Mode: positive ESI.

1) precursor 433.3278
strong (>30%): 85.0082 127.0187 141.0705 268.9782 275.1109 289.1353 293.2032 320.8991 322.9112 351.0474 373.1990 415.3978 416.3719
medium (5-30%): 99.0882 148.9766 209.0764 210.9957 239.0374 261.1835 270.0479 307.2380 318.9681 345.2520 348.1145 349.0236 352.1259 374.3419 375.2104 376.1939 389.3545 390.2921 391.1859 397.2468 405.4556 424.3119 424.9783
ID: Ion formula probably C27H45O4+. Some main peaks are unassigned, so the spectrum may be mixed. Elutes at 87.4 min.

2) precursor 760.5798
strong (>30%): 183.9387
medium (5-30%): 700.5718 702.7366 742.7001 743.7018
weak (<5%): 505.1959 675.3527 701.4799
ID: Ion formula probably C42H83NO8P+. Elutes at 87.6 min.

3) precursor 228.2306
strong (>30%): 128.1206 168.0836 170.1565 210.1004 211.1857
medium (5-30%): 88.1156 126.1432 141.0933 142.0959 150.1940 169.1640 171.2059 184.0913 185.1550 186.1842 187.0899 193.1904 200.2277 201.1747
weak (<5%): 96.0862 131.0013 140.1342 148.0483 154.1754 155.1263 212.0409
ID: Ion formula probably C14H30NO+. Some main peaks are unassigned, so the spectrum may be mixed. Elutes at 87.9 min.

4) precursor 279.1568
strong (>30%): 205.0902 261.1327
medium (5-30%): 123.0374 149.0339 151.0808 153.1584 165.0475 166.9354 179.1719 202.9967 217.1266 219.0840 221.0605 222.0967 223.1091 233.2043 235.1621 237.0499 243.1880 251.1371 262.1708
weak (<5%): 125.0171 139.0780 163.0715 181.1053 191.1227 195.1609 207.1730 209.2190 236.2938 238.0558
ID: Composition C16H23O4+; not identified further. A better scan would help confirm this. Some main peaks are unassigned, so the spectrum may be mixed. Elutes at 87.3 min.

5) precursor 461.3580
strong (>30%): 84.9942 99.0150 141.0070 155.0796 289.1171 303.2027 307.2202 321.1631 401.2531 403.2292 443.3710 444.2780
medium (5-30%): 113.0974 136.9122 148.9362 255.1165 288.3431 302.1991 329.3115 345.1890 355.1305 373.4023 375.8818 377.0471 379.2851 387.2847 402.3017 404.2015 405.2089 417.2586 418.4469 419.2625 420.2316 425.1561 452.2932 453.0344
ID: Ion formula probably C29H49O4+. A better scan would help confirm this. Some main peaks are unassigned, so the spectrum may be mixed. Elutes at 88.0 min.

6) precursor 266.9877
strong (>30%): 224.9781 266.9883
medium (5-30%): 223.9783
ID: Reads as inorganic or metal-containing ion. Elutes at 87.8 min.

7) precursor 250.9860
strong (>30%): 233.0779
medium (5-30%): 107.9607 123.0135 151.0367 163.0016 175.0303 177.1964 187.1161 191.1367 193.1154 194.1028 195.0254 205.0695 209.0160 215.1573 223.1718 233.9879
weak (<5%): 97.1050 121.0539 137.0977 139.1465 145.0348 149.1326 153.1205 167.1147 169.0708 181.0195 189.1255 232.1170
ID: Reads as inorganic or metal-containing ion. A better scan would help confirm this. Elutes at 87.6 min.

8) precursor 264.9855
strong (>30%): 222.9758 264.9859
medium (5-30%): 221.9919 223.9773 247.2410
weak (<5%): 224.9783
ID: Mass differences fit C2H2O to 222.9758. Formula candidates: C4H11O9P2+ (score 0.09, explains 30%). Elutes at 87.8 min.

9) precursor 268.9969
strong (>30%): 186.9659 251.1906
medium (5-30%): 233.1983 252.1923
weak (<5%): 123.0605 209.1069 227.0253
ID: Reads as salt cluster ion (C6H9O6Na4+). A better scan would help confirm this. Elutes at 88.2 min.

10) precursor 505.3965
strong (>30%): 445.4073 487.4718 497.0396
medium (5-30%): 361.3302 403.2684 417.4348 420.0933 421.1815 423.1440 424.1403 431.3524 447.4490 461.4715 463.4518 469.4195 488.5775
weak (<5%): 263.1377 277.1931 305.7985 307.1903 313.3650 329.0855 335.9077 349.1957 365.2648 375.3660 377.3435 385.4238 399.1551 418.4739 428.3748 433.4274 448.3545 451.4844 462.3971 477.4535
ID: Ion formula probably C30H53N2O4+. A better scan would help confirm this. Some main peaks are unassigned, so the spectrum may be mixed. Elutes at 87.5 min.

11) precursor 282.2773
strong (>30%): 247.2414 [C18H31+ loss of H2O + NH3] 265.2520 [C18H33O+ loss of NH3] 282.2783 [precursor]
medium (5-30%): 95.0851 [C7H11+] 97.1007 [C7H13+] 100.0752 [C5H10NO+] 109.1008 [C8H13+] 111.1164 [C8H15+] 114.0910 [C6H12NO+] 121.1009 [C9H13+] 128.1067 [C7H14NO+] 135.1165 [C10H15+] 142.1224 [C8H16NO+] 149.1322 [C11H17+] 163.1478
weak (<5%): 97.0643 [C6H9O+] 107.0851 [C8H11+] 111.0801 [C7H11O+] 123.1165 [C9H15+] 125.0958 [C8H13O+] 125.1323 [C9H17+] 137.1322 [C10H17+] 139.1115 [C9H15O+] 151.1479 [C11H19+] 153.1272 [C10H17O+] 156.1381 [C9H18NO+] 165.1634 [C12H21+] 167.1426 [C11H19O+] 170.1536 [C10H20NO+] 177.1634 181.1583 [C12H21O+] 184.1692 [C11H22NO+ loss of C7H14] 191.1790 198.1850 [C12H24NO+ loss of C6H12] 212.2005 [C13H26NO+ loss of C5H10] 226.2161 [C14H28NO+ loss of C4H8]
ID: Tentatively the lipid FA 18:1 amide (C18H35NO, [M+H]+). Elutes at 87.7 min.

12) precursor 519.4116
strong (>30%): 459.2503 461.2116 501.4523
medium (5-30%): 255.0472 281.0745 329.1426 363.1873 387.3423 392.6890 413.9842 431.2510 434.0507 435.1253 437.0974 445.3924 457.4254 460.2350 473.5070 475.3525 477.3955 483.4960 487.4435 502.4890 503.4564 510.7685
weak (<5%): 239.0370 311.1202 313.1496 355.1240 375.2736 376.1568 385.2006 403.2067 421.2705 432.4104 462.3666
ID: Ion formula probably C31H55N2O4+. A better scan would help confirm this. Elutes at 88.4 min.

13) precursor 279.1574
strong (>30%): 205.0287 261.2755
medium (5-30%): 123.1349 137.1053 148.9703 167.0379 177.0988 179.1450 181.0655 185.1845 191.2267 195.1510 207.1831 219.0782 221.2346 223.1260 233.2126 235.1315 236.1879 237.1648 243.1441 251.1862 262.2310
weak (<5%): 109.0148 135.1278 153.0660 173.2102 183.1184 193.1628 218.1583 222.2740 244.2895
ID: Composition C16H23O4+; not identified further. A better scan would help confirm this. Some main peaks are unassigned, so the spectrum may be mixed. Elutes at 88.4 min.

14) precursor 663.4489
strong (>30%): 495.2636 [C30H40O4P+] 551.3256 [C34H48O4P+]
medium (5-30%): 439.2014 [C26H32O4P+] 607.3881 [C38H56O4P+ loss of C4H8]
ID: Tentatively Tris(2,4-di-tert-butylphenyl)phosphate, CC(C)(C)c1ccc(OP(=O)(Oc2ccc(C(C)(C)C)cc2C(C)(C)C)Oc2ccc(C(C)(C)C)cc2C(C)(C)C)c(C(C)(C)C)c1 (C42H63O4P, [M+H]+). Elutes at 88.1 min.
Possible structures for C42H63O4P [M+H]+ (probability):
- Tris(2,4-di-tert-butylphenyl)phosphate, CC(C)(C)c1ccc(OP(=O)(Oc2ccc(C(C)(C)C)cc2C(C)(C)C)Oc2ccc(C(C)(C)C)cc2C(C)(C)C)c(C(C)(C)C)c1, p=0.54
- tris(3,5-ditert-butylphenyl) phosphate, CC(C)(C)c1cc(OP(=O)(Oc2cc(C(C)(C)C)cc(C(C)(C)C)c2)Oc2cc(C(C)(C)C)cc(C(C)(C)C)c2)cc(C(C)(C)C)c1, p=0.04
- something else, p=0.42

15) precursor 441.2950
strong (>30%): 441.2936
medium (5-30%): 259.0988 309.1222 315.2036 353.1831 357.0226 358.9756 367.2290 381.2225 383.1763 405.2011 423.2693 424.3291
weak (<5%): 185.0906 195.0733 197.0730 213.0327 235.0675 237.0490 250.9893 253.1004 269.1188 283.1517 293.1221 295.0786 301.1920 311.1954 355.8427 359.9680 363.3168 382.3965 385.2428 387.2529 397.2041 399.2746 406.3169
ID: Ion formula probably C26H42NaO4+. Another ion of the same compound would help confirm this. Elutes at 88.0 min.

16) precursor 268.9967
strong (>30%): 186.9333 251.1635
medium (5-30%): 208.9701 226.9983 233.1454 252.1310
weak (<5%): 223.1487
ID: Reads as salt cluster ion (C6H9O6Na4+). A better scan would help confirm this. Elutes at 87.2 min.

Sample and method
Organism or sample type: Homo sapiens
Acquired on: LTQ Orbitrap Velos
Preparation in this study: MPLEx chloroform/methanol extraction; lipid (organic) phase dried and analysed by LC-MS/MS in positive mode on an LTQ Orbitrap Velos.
Method: lipidomics, positive mode
Time: 3 hours
Treatment: icMERS-CoV infection
Material: Calu-3 2B4 cells
Study: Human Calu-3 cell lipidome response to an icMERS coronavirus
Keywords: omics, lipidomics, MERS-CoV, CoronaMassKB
